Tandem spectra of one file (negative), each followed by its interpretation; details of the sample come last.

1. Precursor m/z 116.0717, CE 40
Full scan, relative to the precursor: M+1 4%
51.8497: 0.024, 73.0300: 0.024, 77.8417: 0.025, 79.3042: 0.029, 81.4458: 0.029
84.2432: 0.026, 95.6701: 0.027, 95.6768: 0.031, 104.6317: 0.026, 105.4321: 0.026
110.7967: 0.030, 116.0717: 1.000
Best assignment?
Ion formula C5H10NO2-; adduct and structure open. This scan alone may not settle the call. RT = 23.3 min

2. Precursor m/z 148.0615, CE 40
51.0520: 0.217, 53.9965: 0.223, 53.9992: 0.215 <C2NO- (C3H10O3 lost)>, 54.9551: 0.236, 70.0299: 0.887 <C3H4NO- (C2H6O3 lost)>
89.0246: 0.324 <C3H5O3- (C2H5NO lost)>, 92.0913: 0.280, 120.0663: 1.000 <C4H10NO3- (CO lost)>, 135.1578: 0.311, 140.1466: 0.301
Identity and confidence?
Tentative composition C5H10NO4-. (p = 0.86) The spectrum may be mixed. RT = 23.4 min

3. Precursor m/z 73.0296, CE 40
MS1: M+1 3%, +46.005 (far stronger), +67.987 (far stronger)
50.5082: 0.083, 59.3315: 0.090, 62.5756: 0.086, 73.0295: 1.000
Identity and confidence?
Ion formula C3H5O2-; adduct and structure open. May be an in-source fragment. RT = 23.5 min

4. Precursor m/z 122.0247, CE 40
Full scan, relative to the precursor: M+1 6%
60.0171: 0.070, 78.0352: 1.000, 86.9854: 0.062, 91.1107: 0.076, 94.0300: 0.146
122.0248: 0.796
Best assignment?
Mass differences fit CO to 94.0300, CO2 to 78.0352. Tentative formulas, best first: C6H4NO2- (64% of fragment height). If right, neutral C6H5NO2, [M-H]-. If C6H4NO2-: fragments: 94.0300 C5H4NO-, 78.0352 C5H4N-. RT = 23.9 min

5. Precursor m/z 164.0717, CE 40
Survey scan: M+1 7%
72.0091: 0.260 <C2H2NO2- (C7H8 lost)>, 103.0550: 0.142 <C8H7- (CH3NO2 lost)>, 120.0456: 0.047 <C7H6NO- (C2H4O lost)>, 147.0453: 1.000 <C9H7O2- (NH3 lost)>, 164.0717: 0.306 <precursor>
What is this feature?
[M-H]- of C9H11NO2, probably Phenylalanine, NC(Cc1ccccc1)C(=O)O. Likely class: Carboxylic acids and derivatives. (p = 0.75). RT = 23.4 min.
Chance of each structure for C9H11NO2 [M-H]-: Phenylalanine, NC(Cc1ccccc1)C(=O)O (0.75); something else (0.25)

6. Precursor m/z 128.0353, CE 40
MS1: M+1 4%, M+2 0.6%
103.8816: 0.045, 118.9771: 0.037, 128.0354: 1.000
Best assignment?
Ion formula C5H6NO3-; adduct and structure open. This scan alone may not settle the call. RT = 23.4 min

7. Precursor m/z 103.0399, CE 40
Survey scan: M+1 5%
51.3491: 0.286, 59.0136: 1.000 <C2H3O2- (C2H4O lost)>, 61.5265: 0.253, 66.3922: 0.289, 72.9931: 0.426 <C2HO3- (C2H6 lost)>
82.2364: 0.308
What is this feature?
Ion formula C4H7O3-; adduct and structure open. This scan alone may not settle the call. (p = 0.98). RT = 23.6 min

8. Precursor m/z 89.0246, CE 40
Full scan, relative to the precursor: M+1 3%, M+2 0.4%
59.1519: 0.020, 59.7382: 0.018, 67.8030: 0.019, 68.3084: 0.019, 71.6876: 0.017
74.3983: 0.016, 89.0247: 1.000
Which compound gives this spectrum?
Tentative composition C3H5O3-. May be an in-source fragment. RT = 23.5 min

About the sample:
Organism: Mus musculus
Mass spectrometer: Thermo Q Exactive Orbitrap
Study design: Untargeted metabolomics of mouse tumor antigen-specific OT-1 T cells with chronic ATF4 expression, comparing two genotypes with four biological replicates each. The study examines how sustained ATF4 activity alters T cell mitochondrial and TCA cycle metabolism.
Extract: 80% methanol
Material: T cells
This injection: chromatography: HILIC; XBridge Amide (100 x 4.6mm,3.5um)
